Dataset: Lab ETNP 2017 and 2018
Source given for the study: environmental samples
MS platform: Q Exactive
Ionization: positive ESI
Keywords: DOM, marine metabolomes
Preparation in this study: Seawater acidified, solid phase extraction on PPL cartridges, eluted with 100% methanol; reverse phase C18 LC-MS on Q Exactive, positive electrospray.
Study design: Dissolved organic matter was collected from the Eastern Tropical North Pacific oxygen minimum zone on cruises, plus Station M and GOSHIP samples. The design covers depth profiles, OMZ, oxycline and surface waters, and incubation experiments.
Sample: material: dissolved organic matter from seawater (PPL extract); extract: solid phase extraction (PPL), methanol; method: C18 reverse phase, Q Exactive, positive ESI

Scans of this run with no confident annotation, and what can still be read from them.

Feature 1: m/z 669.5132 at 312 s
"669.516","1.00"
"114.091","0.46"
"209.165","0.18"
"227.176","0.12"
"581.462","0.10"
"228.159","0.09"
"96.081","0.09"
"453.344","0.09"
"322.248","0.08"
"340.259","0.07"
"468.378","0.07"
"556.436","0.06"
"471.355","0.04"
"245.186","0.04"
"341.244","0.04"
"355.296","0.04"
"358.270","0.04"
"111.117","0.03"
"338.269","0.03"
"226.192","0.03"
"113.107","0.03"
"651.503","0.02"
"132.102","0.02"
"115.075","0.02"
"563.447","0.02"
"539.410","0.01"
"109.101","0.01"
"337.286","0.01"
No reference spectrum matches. Tentative formulas, best first: C32H65N10O5+ 0.09. By mass alone: 114.091 C6H12NO+, 113.107 C6H13N2+, 111.117 C8H15+, 96.081 C6H10N+.

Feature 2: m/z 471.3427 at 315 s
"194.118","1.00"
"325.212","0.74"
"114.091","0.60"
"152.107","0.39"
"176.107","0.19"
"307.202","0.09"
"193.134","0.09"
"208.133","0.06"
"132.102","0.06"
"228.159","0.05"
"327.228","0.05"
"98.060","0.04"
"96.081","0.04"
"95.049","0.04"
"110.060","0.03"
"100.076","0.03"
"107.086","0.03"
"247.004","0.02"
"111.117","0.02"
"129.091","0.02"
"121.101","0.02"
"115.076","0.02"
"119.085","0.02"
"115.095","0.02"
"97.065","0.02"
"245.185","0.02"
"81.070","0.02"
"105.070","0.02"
Ion formula probably C25H47N2O6+. (p = 0.59).
Peak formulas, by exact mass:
327.228 = C17H31N2O4+
325.212 = C17H29N2O4+
228.159 = C12H22NO3+
208.133 = C12H18NO2+
194.118 = C11H16NO2+
193.134 = C11H17N2O+
176.107 = C11H14NO+
152.107 = C9H14NO+
132.102 = C6H14NO2+
114.091 = C6H12NO+
98.060 = C5H8NO+
96.081 = C6H10N+
95.049 = C6H7O+

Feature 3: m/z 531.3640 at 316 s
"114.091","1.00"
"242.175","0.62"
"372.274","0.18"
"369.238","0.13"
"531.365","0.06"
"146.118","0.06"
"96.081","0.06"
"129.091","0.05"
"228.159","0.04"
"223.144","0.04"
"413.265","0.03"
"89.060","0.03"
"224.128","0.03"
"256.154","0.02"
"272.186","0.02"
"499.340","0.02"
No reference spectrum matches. Tentative formulas, best first: C27H51N2O8+ 0.59. Assuming C27H51N2O8+: fragments: 372.274 C20H38NO5+, 369.238 C19H33N2O5+, 242.175 C13H24NO3+, 146.118 C7H16NO2+, 129.091 C7H13O2+, 114.091 C6H12NO+, 96.081 C6H10N+.

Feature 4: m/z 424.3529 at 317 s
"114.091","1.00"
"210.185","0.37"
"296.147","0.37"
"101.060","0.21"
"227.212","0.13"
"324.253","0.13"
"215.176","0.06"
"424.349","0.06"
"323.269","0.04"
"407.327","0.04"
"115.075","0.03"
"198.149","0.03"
Ion formula probably C24H46N3O3+. (p = 0.73).
Peak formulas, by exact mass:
424.349 = C24H46N3O3+ precursor
324.253 = C19H34NO3+
323.269 = C19H35N2O2+
227.212 = C13H27N2O+
215.176 = C11H23N2O2+
210.185 = C13H24NO+
114.091 = C6H12NO+
101.060 = C5H9O2+

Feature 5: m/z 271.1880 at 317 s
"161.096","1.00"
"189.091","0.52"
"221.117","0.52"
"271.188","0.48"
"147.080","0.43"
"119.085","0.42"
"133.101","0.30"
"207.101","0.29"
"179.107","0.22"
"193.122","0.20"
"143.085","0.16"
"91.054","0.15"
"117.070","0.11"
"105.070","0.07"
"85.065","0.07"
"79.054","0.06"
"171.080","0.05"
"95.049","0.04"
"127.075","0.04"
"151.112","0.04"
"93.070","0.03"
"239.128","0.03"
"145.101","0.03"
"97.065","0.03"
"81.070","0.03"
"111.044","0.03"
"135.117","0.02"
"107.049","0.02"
Ion formula probably C13H28NaO4+. Another ion of the same compound would help confirm this. Much of the strong signal is not assigned to this ion.

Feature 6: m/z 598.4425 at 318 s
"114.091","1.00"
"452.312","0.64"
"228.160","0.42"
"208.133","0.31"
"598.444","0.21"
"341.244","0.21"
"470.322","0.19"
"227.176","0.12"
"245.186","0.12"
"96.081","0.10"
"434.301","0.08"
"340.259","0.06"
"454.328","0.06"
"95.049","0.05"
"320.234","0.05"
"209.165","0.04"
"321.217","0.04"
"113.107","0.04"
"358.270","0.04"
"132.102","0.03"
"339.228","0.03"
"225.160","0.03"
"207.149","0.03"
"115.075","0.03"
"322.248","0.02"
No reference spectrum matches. Tentative formulas, best first: C32H60N3O7+ 0.23. By mass alone: 114.091 C6H12NO+, 96.081 C6H10N+, 95.049 C6H7O+.

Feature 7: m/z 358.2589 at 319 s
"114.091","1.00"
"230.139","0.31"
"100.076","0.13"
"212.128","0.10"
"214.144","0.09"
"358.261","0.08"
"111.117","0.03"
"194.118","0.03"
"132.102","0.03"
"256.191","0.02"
Ion formula probably C19H36NO5+. (p = 0.55).
Peak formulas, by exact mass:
358.261 = C19H36NO5+ precursor
230.139 = C11H20NO4+
214.144 = C11H20NO3+
212.128 = C11H18NO3+
114.091 = C6H12NO+
100.076 = C5H10NO+

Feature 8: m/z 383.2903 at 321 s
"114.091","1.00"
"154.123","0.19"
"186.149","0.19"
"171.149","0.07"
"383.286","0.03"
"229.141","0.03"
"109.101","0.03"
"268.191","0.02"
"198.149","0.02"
Ion formula probably C21H39N2O4+. (p = 0.69).
Chance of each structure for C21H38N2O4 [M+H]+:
14% CC(C)C(=O)CN(CCN(CC(=O)C(C)C)C(=O)C(C)C)CC(=O)C(C)C
7% CCCCN(C)C(=O)C(=O)N(C)CCCCC=CCCCCCCC(=O)O
79% other
Peak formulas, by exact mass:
383.286 = C21H39N2O4+ precursor
186.149 = C10H20NO2+
171.149 = C9H19N2O+
154.123 = C9H16NO+
114.091 = C6H12NO+
